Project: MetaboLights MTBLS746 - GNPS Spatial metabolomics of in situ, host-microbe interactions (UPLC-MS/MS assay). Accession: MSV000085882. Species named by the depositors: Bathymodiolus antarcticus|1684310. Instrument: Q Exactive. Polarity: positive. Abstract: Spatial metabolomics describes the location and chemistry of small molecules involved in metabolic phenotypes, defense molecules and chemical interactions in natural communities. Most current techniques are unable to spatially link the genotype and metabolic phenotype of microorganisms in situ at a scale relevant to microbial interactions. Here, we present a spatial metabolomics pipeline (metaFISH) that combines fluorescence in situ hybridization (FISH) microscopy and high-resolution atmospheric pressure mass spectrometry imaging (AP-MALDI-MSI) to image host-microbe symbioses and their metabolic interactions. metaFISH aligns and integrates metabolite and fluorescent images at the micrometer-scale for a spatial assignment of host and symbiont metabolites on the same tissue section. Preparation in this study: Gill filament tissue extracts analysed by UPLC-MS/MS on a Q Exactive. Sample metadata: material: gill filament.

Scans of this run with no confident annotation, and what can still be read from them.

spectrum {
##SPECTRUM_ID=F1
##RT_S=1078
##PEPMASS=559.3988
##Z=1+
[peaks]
69.0342; 16 "C4H5O+"
69.0706; 15 "C5H9+"
81.0704; 22 "C6H9+"
85.0289; 66 "C4H5O2+"
95.0860; 38 "C7H11+"
105.0702; 14 "C8H9+"
107.0857; 19 "C8H11+"
109.1014; 52 "C8H13+"
119.0857; 16 "C9H11+"
121.1013; 18 "C9H13+"
123.1170; 15 "C9H15+"
127.0391; 42 "C6H7O3+"
133.1013; 16 "C10H13+"
135.1168; 16 "C10H15+"
137.1325; 14 "C10H17+"
145.0495; 29 "C6H9O4+"
145.1012; 19 "C11H13+"
147.1168; 20 "C11H15+"
149.1326; 18 "C11H17+"
159.1168; 26 "C12H15+"
161.1324; 17 "C12H17+"
173.1324; 31 "C13H17+"
175.1480; 18 "C13H19+"
187.1481; 20 "C14H19+"
199.1480; 14 "C15H19+"
201.1638; 33 "C15H21+"
213.1636; 16 "C16H21+"
215.1792; 35 "C16H23+"
227.1792; 67 "C17H23+"
229.1947; 16 "C17H25+"
241.1947; 18 "C18H25+"
269.2262; 15 "C20H29+"
271.2417; 18 "C20H31+"
297.2574; 14 "C22H33+"
379.3355; 100
397.3458; 25
}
The ion is C34H55O6+. Likely class: Steroids and steroid derivatives. (p = 0.93)

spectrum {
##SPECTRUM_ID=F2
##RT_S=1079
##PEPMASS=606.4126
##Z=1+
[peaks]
57.0706; 14 "C4H9+"
66.9765; 3
66.9784; 11
67.0548; 8 "C5H7+"
69.0706; 8 "C5H9+"
71.0862; 21 "C5H11+"
80.9483; 11
81.0704; 22 "C6H9+"
83.0860; 15 "C6H11+"
85.1017; 13 "C6H13+"
95.0859; 27 "C7H11+"
97.1015; 9 "C7H13+"
109.1015; 14 "C8H13+"
111.1171; 3
121.1013; 11 "C9H13+"
123.1170; 5 "C9H15+"
135.1167; 11 "C10H15+"
137.1323; 9 "C10H17+"
149.1325; 6 "C11H17+"
155.1429; 38 "C10H19O+"
183.1742; 6 "C12H23O+"
184.0730; 8 "C5H15NO4P+"
196.8653; 5
198.1852; 7 "C12H24NO+"
198.8626; 3
219.2105; 5 "C16H27+"
229.1799; 4 "C13H25O3+"
237.2211; 12 "C16H29O+"
254.8237; 5
256.8203; 9
465.3932; 100
}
The ion is C31H61NO8P+. Likely class: Glycerophospholipids. (p = 1.00)

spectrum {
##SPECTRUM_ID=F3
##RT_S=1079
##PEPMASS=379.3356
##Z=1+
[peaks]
69.0706; 14 "C5H9+"
81.0704; 14 "C6H9+"
95.0859; 23 "C7H11+"
97.1016; 7 "C7H13+"
105.0702; 7 "C8H9+"
107.0858; 9 "C8H11+"
109.1015; 23 "C8H13+"
119.0857; 7 "C9H11+"
121.1013; 11 "C9H13+"
123.1170; 11 "C9H15+"
133.1011; 7 "C10H13+"
135.1168; 10 "C10H15+"
145.1010; 7 "C11H13+"
147.1167; 13 "C11H15+"
149.1325; 10 "C11H17+"
159.1168; 18 "C12H15+"
161.1324; 11 "C12H17+"
163.1483; 6 "C12H19+"
173.1326; 17 "C13H17+"
175.1483; 9 "C13H19+"
185.1325; 7 "C14H17+"
187.1480; 12 "C14H19+"
199.1479; 9 "C15H19+"
213.1636; 12 "C16H21+"
215.1794; 9 "C16H23+"
227.1795; 12 "C17H23+"
241.1951; 8 "C18H25+"
267.2102; 7
268.2182; 12 "C20H28+•"
269.2259; 15
283.2419; 8 "C21H31+ loss of C7H12"
297.2573; 50
309.2573; 48
323.0642; 8
323.2736; 7 "C24H35+ loss of C4H8"
379.3355; 100 "precursor"
}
The ion is C28H43+. (p = 0.93)

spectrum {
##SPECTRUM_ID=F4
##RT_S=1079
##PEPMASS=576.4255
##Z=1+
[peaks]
67.0549; 7 "C5H7+"
69.0704; 8 "C5H9+"
81.0703; 24 "C6H9+"
85.0288; 56 "C4H5O2+"
95.0858; 37 "C7H11+"
96.9221; 7
98.9193; 9
104.1073; 7
109.1015; 48 "C8H13+"
119.0858; 9 "C9H11+"
121.1011; 9 "C9H13+"
122.8370; 6
123.1172; 10 "C9H15+"
127.0389; 38 "C6H7O3+"
133.1012; 7 "C10H13+"
135.1167; 8 "C10H15+"
145.0493; 34 "C6H9O4+"
149.1327; 10 "C11H17+"
163.0599; 25 "C6H11O5+"
173.1324; 23 "C13H17+"
175.1480; 8 "C13H19+"
184.0733; 12 "C9H12O4+•"
185.0809; 9 "C9H13O4+"
187.0707; 6
196.9964; 7
215.1794; 11 "C16H23+"
227.1792; 40 "C17H23+"
229.1958; 8 "C17H25+"
267.2097; 8
283.2406; 6
297.2569; 39
309.2573; 39
379.3355; 100
397.3466; 6 "C28H45O+"
508.3821; 8
526.5591; 6
}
Best ion formula, uncertain: C34H58NO6+. (p = 0.57)

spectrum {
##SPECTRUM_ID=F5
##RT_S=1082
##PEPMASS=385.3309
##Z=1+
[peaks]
55.0550; 10 "C4H7+"
57.0343; 8 "C3H5O+"
57.0707; 39 "C4H9+"
67.0549; 32 "C5H7+"
69.0705; 45 "C5H9+"
71.0861; 32 "C5H11+"
79.0548; 10 "C6H7+"
81.0704; 64 "C6H9+"
83.0861; 68 "C6H11+"
85.1017; 23 "C6H13+"
93.0703; 21 "C7H9+"
95.0860; 71 "C7H11+"
97.0652; 26 "C6H9O+"
97.1016; 64 "C7H13+"
107.0859; 31 "C8H11+"
109.1015; 53 "C8H13+"
111.0808; 13 "C7H11O+"
111.1171; 29 "C8H15+"
121.1014; 100 "C9H13+"
123.1170; 31 "C9H15+"
125.0962; 9 "C8H13O+"
125.1326; 8 "C9H17+"
135.1168; 88 "C10H15+"
137.1325; 13 "C10H17+"
139.1117; 9 "C9H15O+"
149.1324; 48 "C11H17+"
153.1274; 7 "C10H17O+"
163.1480; 23 "C12H19+"
177.1636; 11 "C13H21+"
179.1795; 8 "C13H23+"
191.1793; 10 "C14H23+"
193.1947; 6 "C14H25+"
219.2104; 7
275.2730; 74 "C20H35+"
293.2835; 42
367.3199; 36
}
Likely the lipid MG 20:1 (C23H44O4, [M+H]+). (p = 0.90)

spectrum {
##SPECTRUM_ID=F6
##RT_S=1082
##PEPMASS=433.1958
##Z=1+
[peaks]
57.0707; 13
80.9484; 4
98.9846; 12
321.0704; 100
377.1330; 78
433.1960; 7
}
Best ion formula, uncertain: C18H35NaO8P+.

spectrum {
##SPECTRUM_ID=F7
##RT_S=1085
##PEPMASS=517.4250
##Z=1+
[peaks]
55.0551; 23 "C4H7+"
57.0706; 8 "C4H9+"
67.0549; 57 "C5H7+"
69.0706; 38 "C5H9+"
71.0862; 5 "C5H11+"
79.0548; 18 "C6H7+"
81.0704; 68 "C6H9+"
83.0861; 67 "C6H11+"
85.0653; 6 "C5H9O+"
91.0546; 3
93.0703; 30 "C7H9+"
95.0859; 100 "C7H11+"
97.0652; 6 "C6H9O+"
97.1015; 19 "C7H13+"
99.0808; 13 "C6H11O+"
107.0858; 25 "C8H11+"
109.1014; 73 "C8H13+"
111.0806; 8 "C7H11O+"
111.1170; 3
119.0855; 6 "C9H11+"
121.1013; 55 "C9H13+"
123.1170; 21 "C9H15+"
125.0962; 12 "C8H13O+"
133.1013; 13 "C10H13+"
135.1168; 34 "C10H15+"
139.1116; 13 "C9H15O+"
147.1166; 9 "C11H15+"
149.1324; 11 "C11H17+"
161.1324; 7 "C12H17+"
175.1481; 5 "C13H19+"
191.1794; 12 "C14H23+"
209.1905; 4
235.2053; 7 "C16H27O+"
260.2369; 16
261.2405; 14
517.4238; 16 "precursor"
}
Best ion formula, uncertain: C33H57O4+.

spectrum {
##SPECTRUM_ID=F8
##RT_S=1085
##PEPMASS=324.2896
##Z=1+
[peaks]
55.0550; 6 "C4H7+"
57.0707; 11 "C4H9+"
59.0500; 10 "C3H7O+"
67.0550; 31 "C5H7+"
69.0705; 18 "C5H9+"
71.0861; 12 "C5H11+"
80.9484; 55
81.0704; 56 "C6H9+"
82.9454; 6
83.0861; 22 "C6H11+"
85.0288; 7 "C4H5O2+"
87.0444; 12 "C4H7O2+"
91.0394; 13
95.0860; 61 "C7H11+"
96.0448; 33
97.0288; 19 "C5H5O2+"
97.1015; 15 "C7H13+"
101.0600; 5 "C5H9O2+"
107.0858; 6 "C8H11+"
109.1016; 28 "C8H13+"
111.1171; 5 "C8H15+"
114.0916; 5
115.0756; 5 "C6H11O2+"
121.1013; 28 "C9H13+"
123.1169; 21 "C9H15+"
126.0552; 6
127.0392; 5
135.1168; 18 "C10H15+"
137.1324; 7 "C10H17+"
144.0654; 48
145.0494; 14
145.1010; 5 "C11H13+"
149.1324; 16 "C11H17+"
162.0760; 100
163.1483; 6 "C12H19+"
173.1328; 12 "C13H17+"
}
The ion is C20H38NO2+. A better scan would help confirm this. (p = 0.97)

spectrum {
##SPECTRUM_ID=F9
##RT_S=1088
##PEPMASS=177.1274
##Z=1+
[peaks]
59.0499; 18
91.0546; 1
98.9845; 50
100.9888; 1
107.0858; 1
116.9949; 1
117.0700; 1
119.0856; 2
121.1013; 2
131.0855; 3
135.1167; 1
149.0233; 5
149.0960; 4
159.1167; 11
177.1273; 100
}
The ion is C12H17O+.

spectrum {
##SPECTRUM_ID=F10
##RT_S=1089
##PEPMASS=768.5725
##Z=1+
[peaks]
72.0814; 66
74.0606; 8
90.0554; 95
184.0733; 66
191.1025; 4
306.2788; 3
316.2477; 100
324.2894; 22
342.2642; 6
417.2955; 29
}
Fragments with one fitting formula: 90.0554 C3H8NO2+, 74.0606 C3H8NO+, 72.0814 C4H10N+.

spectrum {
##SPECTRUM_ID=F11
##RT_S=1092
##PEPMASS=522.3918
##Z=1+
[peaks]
55.0550; 4 "C4H7+"
57.0706; 7 "C4H9+"
62.0608; 100 "C2H8NO+"
67.0550; 4 "C5H7+"
69.0705; 18 "C5H9+"
71.0861; 17 "C5H11+"
75.0446; 24 "C3H7O2+"
81.0704; 19 "C6H9+"
83.0861; 30 "C6H11+"
85.1017; 6 "C6H13+"
87.0444; 3
93.0370; 4
95.0859; 8 "C7H11+"
97.1016; 29 "C7H13+"
98.9845; 35 "H4O4P+"
104.1073; 8 "C5H14NO+"
109.1015; 15 "C8H13+"
111.1172; 8 "C8H15+"
112.8963; 5
114.8927; 4
117.1204; 3
142.0265; 4
155.0102; 14 "C3H8O5P+"
173.0209; 24 "C3H10O6P+"
177.9999; 4
184.0732; 34 "C5H15NO4P+"
241.0259; 4
246.7833; 3
311.2940; 4
420.1535; 4
447.8654; 4
455.2515; 4
}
Tentatively the lipid LPE O-22:1 (C27H56NO6P, [M+H]+). (p = 0.54)

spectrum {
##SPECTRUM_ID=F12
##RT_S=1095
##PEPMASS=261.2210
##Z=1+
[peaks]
57.0706; 8 "C4H9+"
67.0549; 6 "C5H7+"
71.0861; 4 "C5H11+"
79.0547; 6 "C6H7+"
81.0704; 10 "C6H9+"
82.9454; 6
85.0652; 4 "C5H9O+"
93.0703; 9 "C7H9+"
95.0859; 12 "C7H11+"
97.0652; 5 "C6H9O+"
105.0702; 5 "C8H9+"
107.0858; 11 "C8H11+"
109.1014; 6 "C8H13+"
117.0701; 5 "C9H9+"
119.0857; 5 "C9H11+"
121.1013; 20 "C9H13+"
123.1168; 5 "C9H15+"
131.0855; 15 "C10H11+"
133.1011; 11 "C10H13+"
135.0805; 5 "C9H11O+"
135.1167; 12 "C10H15+"
145.1010; 15 "C11H13+"
147.1167; 10 "C11H15+"
149.0959; 11 "C10H13O+"
149.1324; 8 "C11H17+"
159.1167; 13 "C12H15+"
161.1324; 9 "C12H17+"
163.1479; 9 "C12H19+ loss of C6H10O"
173.1322; 15 "C13H17+ loss of C5H12O"
175.1480; 6 "C13H19+ loss of C5H10O"
177.1636; 13 "C13H21+ loss of C5H8O"
187.1479; 9 "C14H19+ loss of C4H10O"
201.1633; 5 "C15H21+ loss of C3H8O"
217.1949; 9 "C16H25+ loss of C2H4O"
243.2104; 80 "C18H27+ loss of H2O"
261.2209; 100 "precursor"
}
Tentatively the lipid FA 18:3 (C18H30O2, [M+H-H2O]+). (p = 0.65)

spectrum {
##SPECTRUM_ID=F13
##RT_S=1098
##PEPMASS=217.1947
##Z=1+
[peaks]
55.0551; 1 "C4H7+"
57.0707; 5 "C4H9+"
67.0550; 1 "C5H7+"
69.0705; 1 "C5H9+"
71.0862; 6 "C5H11+"
81.0704; 3 "C6H9+"
83.0496; 1
83.0861; 2 "C6H11+"
85.0652; 1
87.0445; 1
89.0424; 1
89.0602; 2
93.0703; 3 "C7H9+"
95.0859; 14 "C7H11+"
97.1015; 3 "C7H13+"
101.0601; 2
105.0371; 1
105.0701; 2 "C8H9+"
107.0858; 11 "C8H11+"
109.1014; 16 "C8H13+"
111.0443; 8
119.0857; 2 "C9H11+ loss of C7H14"
121.1013; 20 "C9H13+ loss of C7H12"
123.1169; 6 "C9H15+ loss of C7H10"
129.0547; 2
133.1012; 3 "C10H13+ loss of C6H12"
135.1168; 12 "C10H15+ loss of C6H10"
147.1167; 10 "C11H15+ loss of C5H10"
149.1324; 2 "C11H17+ loss of C5H8"
155.0702; 14
161.1324; 11 "C12H17+ loss of C4H8"
173.0808; 13
175.1480; 3 "C13H19+ loss of C3H6"
189.1638; 2 "C14H21+ loss of C2H4"
199.0964; 1
217.1949; 100 "precursor"
}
Best ion formula, uncertain: C16H25+. (p = 0.81)

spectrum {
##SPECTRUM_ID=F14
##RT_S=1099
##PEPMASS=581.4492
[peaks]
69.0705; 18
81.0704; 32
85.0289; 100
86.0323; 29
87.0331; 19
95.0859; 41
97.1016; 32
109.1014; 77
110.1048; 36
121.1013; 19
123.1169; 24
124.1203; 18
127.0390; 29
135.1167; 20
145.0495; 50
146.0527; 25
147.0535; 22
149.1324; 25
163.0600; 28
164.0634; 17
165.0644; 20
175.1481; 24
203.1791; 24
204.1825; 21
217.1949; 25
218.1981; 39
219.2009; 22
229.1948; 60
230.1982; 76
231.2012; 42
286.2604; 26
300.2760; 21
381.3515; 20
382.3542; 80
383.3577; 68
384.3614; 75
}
Fragments with one fitting formula: 149.1324 C11H17+, 135.1167 C10H15+, 127.0390 C6H7O3+, 123.1169 C9H15+, 121.1013 C9H13+, 109.1014 C8H13+, 97.1016 C7H13+, 95.0859 C7H11+, 85.0289 C4H5O2+, 81.0704 C6H9+, 69.0705 C5H9+.

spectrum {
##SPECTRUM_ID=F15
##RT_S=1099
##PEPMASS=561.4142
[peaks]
69.0705; 34 "C5H9+"
81.0704; 59 "C6H9+"
83.0860; 27 "C6H11+"
85.0289; 96 "C4H5O2+"
95.0859; 85 "C7H11+"
97.1016; 46 "C7H13+"
107.0858; 34 "C8H11+"
109.1014; 100 "C8H13+"
119.0857; 24 "C9H11+"
121.1013; 47 "C9H13+"
123.1170; 53 "C9H15+"
127.0390; 42 "C6H7O3+"
133.1012; 30 "C10H13+"
135.1168; 42 "C10H15+"
137.1324; 32 "C10H17+"
145.0495; 57 "C6H9O4+"
147.1167; 52 "C11H15+"
149.1324; 40 "C11H17+"
159.1167; 28 "C12H15+"
161.1324; 50 "C12H17+"
163.0600; 27 "C6H11O5+"
163.1479; 24 "C12H19+"
173.1323; 41 "C13H17+"
175.1480; 38 "C13H19+"
201.1637; 26 "C15H21+"
203.1794; 33 "C15H23+"
217.1947; 49 "C16H25+"
227.1793; 34 "C17H23+"
229.1948; 90 "C17H25+"
243.2106; 27 "C18H27+"
267.2103; 35
269.2261; 52 "C20H29+"
285.2570; 27
299.2729; 24
381.3510; 82
543.4030; 27
}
Ion C34H57O6+, likely [M+H]+ of C34H56O6; structure open. (p = 0.79)

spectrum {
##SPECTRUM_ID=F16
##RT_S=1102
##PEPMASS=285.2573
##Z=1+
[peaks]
57.0706; 3 "C4H9+"
69.0705; 17 "C5H9+"
71.0861; 3 "C5H11+"
81.0704; 13 "C6H9+"
83.0860; 5 "C6H11+"
93.0703; 5 "C7H9+"
95.0859; 16 "C7H11+"
97.1016; 4 "C7H13+"
105.0702; 4 "C8H9+"
107.0858; 8 "C8H11+"
109.1014; 13 "C8H13+"
111.1170; 3 "C8H15+"
119.0857; 6 "C9H11+"
121.1013; 14 "C9H13+"
123.1169; 8 "C9H15+"
131.0855; 5 "C10H11+"
133.1011; 11 "C10H13+"
135.1168; 15 "C10H15+"
137.1324; 6 "C10H17+"
145.1010; 8 "C11H13+"
147.1166; 19 "C11H15+"
149.1324; 14 "C11H17+"
159.1167; 9 "C12H15+"
161.1323; 13 "C12H17+"
163.1479; 6 "C12H19+"
164.9204; 10
173.1323; 33 "C13H17+"
175.1480; 22 "C13H19+"
177.1636; 6 "C13H21+"
187.1480; 11 "C14H19+ loss of C7H14"
189.1636; 12 "C14H21+ loss of C7H12"
201.1635; 18 "C15H21+ loss of C6H12"
203.1792; 14 "C15H23+ loss of C6H10"
215.1792; 9 "C16H23+ loss of C5H10"
229.1948; 12 "C17H25+ loss of C4H8"
285.2572; 100 "precursor"
}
[M+H-2H2O]+ of C21H36O2; best candidate, uncertain: pregnanediol, CC(O)C1CCC2C3CCC4CC(O)CCC4(C)C3CCC12C. (p = 0.52).
Possible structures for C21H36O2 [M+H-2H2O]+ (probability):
- pregnanediol, CC(O)C1CCC2C3CCC4CC(O)CCC4(C)C3CCC12C: 0.52
- none of these: 0.48
